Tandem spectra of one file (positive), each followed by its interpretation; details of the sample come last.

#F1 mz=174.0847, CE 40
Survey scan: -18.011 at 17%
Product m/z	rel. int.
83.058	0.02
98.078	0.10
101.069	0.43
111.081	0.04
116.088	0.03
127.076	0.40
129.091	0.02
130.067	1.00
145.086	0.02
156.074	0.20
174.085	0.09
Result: Precursor loses H2O to 156.074. Retention 468 s.

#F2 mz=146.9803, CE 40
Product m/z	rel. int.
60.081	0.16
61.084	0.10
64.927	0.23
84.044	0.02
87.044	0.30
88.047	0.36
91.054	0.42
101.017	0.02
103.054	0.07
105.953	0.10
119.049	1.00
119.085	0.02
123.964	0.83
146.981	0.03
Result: Reads as inorganic or metal-containing ion. This scan alone may not settle the call. The spectrum may be mixed. Retention 461 s.

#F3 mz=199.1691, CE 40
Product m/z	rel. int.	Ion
55.055	0.06	C4H7+
61.946	0.02
69.070	0.35	C5H9+
71.049	0.23	C4H7O+
74.097	0.04
75.936	0.04
77.925	0.02
81.070	0.03
83.049	0.24	C5H7O+
83.086	0.04
93.070	0.04
95.086	0.04
98.984	1.00
101.060	0.03
101.117	0.03
111.044	0.05
111.117	0.30	C8H15+
116.963	0.08
116.995	0.03
121.102	0.03
134.973	0.04
151.015	0.06
158.155	0.03
163.087	0.03
180.943	0.03
187.159	0.03
Result: Composition C12H23O2+; not identified further. The spectrum may be mixed. Retention 458 s.

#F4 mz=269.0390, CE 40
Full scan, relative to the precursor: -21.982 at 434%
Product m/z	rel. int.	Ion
84.963	0.03
115.036	0.04	C3H8NaO3+
176.992	0.39	C3H7NaO5P+
195.002	0.07	C3H9NaO6P+
269.039	1.00	C6H15NaO8P+ (precursor)
Result: [M+Na]+ of C6H15O8P; best candidate, uncertain: glycero-3-phospho-(1'-glycerol), O=P(O)(OCC(O)CO)OCC(O)CO. Retention 459 s.
Possible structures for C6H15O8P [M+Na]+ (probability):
  glycero-3-phospho-(1'-glycerol), O=P(O)(OCC(O)CO)OCC(O)CO: 0.51
  bis(1,3-dihydroxypropan-2-yl) hydrogen phosphate, O=P(O)(OC(CO)CO)OC(CO)CO: 0.07
  O=P(O)(OCC(O)CO)OC(CO)CO: 0.04
  other: 0.38

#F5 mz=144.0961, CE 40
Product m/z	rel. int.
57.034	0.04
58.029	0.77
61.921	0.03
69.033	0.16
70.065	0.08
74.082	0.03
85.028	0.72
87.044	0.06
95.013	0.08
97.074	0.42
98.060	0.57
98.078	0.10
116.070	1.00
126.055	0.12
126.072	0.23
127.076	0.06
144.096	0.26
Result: No confident match or formula. The spectrum may be mixed. Retention 463 s.

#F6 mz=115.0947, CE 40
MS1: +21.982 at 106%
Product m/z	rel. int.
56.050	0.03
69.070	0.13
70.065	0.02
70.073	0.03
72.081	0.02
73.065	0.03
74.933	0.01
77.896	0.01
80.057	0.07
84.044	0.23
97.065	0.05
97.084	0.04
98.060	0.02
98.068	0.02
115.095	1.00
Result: Likely formula C6H11NO ([M+H]+, ion C6H12NO+). What was isolated is the M+1 isotope of that ion. Retention 462 s.

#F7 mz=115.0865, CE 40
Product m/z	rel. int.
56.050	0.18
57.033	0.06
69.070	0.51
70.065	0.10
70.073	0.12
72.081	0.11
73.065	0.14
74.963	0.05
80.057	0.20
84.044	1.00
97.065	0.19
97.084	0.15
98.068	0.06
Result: Formula candidates: C5H11N2O+, score 0.37. Precursor loses CH5N to 84.044. By mass alone: 84.044 C4H6NO+, 73.065 C4H9O+, 72.081 C4H10N+, 70.065 C4H8N+, 69.070 C5H9+, 57.033 C3H5O+, 56.050 C3H6N+. The spectrum may be mixed. Retention 464 s.

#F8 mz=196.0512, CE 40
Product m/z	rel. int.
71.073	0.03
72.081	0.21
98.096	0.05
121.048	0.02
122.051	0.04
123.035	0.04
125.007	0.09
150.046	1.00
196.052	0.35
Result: Tentative composition C9H8NO4+. What was isolated is the M+2 isotope of that ion. Retention 464 s.

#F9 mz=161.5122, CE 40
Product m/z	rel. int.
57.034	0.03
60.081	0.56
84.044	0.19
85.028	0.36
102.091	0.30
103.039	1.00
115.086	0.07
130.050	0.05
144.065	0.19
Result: No annotation. The spectrum may be mixed. Retention 463 s.

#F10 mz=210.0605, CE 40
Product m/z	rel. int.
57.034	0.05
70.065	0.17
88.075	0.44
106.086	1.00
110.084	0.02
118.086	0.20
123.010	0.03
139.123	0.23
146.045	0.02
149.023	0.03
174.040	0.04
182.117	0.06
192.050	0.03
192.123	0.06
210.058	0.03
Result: Formula candidates: C6H12NO7+, score 0.92. Assuming C6H12NO7+: assigned ions: 174.040 C6H8NO5+, 57.034 C3H5O+. The spectrum may be mixed. Retention 469 s.

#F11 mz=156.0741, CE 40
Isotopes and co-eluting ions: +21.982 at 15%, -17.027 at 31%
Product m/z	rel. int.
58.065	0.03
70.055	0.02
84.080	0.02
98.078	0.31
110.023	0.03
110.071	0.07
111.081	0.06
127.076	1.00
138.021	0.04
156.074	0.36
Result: Unassigned. Retention 460 s.

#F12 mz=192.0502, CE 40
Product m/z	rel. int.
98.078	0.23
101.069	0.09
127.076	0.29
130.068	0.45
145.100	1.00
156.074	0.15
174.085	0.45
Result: Composition C6H10NO6+; not identified further. This scan alone may not settle the call. Some main peaks are unassigned, so the spectrum may be mixed. The spectrum may be mixed. Retention 461 s.

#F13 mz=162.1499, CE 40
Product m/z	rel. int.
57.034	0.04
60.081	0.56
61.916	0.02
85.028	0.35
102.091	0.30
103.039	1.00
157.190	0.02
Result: By mass alone: 102.091 C5H12NO+, 60.081 C3H10N+. The spectrum may be mixed. Retention 462 s.

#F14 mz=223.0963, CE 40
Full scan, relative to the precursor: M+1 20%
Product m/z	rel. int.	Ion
91.054	0.07	C7H7+
119.049	0.07	C8H7O+
121.028	0.05	C7H5O2+
123.044	0.12	C7H7O2+
136.076	0.30
147.044	0.04	C9H7O2+
149.023	1.00	C8H5O3+
165.054	0.19	C9H9O3+
177.054	0.25	C10H9O3+
182.081	0.16
209.010	0.02
Result: [M+H]+ of C12H14O4; best candidate, uncertain: Diethyl phthalate, CCOC(=O)c1ccccc1C(=O)OCC. Retention 460 s.
Possible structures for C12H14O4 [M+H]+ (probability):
  Diethyl phthalate, CCOC(=O)c1ccccc1C(=O)OCC: 0.66
  other: 0.34

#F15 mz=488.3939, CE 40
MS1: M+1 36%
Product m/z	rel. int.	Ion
52.040	0.08
57.067	0.11
57.070	0.50	C4H9+
109.101	0.11	C8H13+
115.007	0.10
127.111	0.28	C8H15O+
234.075	0.11
304.290	0.09
323.212	0.09
327.253	1.00	C19H35O4+
Result: Tentative composition C27H54NO6+. Retention 477 s.

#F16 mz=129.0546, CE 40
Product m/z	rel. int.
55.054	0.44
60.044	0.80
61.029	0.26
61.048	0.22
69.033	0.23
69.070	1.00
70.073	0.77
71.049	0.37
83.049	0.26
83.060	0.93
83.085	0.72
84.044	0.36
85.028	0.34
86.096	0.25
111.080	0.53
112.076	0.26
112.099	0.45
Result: Precursor loses C2H2O3 to 55.054. By mass alone: 85.028 C4H5O2+, 84.044 C4H6NO+, 83.060 C4H7N2+, 83.049 C5H7O+, 71.049 C4H7O+, 69.070 C5H9+, 69.033 C4H5O+, 61.029 C2H5O2+, 60.044 C2H6NO+, 55.054 C4H7+. The spectrum may be mixed. Retention 478 s.

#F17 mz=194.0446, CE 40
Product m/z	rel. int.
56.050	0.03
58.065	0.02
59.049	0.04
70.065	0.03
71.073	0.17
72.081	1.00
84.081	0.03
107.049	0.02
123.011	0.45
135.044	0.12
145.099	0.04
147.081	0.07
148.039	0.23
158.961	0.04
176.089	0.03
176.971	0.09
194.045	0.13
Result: Composition C9H8NO4+; not identified further. The spectrum may be mixed. Retention 466 s.

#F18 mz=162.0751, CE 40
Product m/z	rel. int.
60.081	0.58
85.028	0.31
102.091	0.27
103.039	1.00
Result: By mass alone: 103.039 C4H7O3+, 102.091 C5H12NO+, 85.028 C4H5O2+, 60.081 C3H10N+. The spectrum may be mixed. Retention 463 s.

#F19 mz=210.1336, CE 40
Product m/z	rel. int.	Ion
57.034	0.05	C3H5O+
70.065	0.17	C4H8N+
72.081	0.02
88.076	0.43	C4H10NO+
98.096	0.03
106.086	1.00	C4H12NO2+
110.083	0.02
118.086	0.20	C5H12NO2+
139.123	0.34
149.023	0.03
164.108	0.02
165.139	0.02
174.040	0.09
182.117	0.06
192.049	0.03
192.122	0.05	C8H18NO4+
210.133	0.94	C8H20NO5+ (precursor)
Result: Likely bis-tris, OCCN(CCO)C(CO)(CO)CO or a close isomer (C8H19NO5, [M+H]+). Likely class: Organonitrogen compounds. The spectrum may be mixed. Retention 479 s.
Possible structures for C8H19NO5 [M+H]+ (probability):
  bis-tris, OCCN(CCO)C(CO)(CO)CO: 0.43
  other: 0.57

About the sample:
MS platform: Thermo Q Exactive HF-X Orbitrap
Sample: run type: pooled QC; method: data-dependent MS/MS, positive mode; chromatography: HILIC; SeQuant ZIC- pHILIC (150 x 2.1mm,5um); material: Brain
Project: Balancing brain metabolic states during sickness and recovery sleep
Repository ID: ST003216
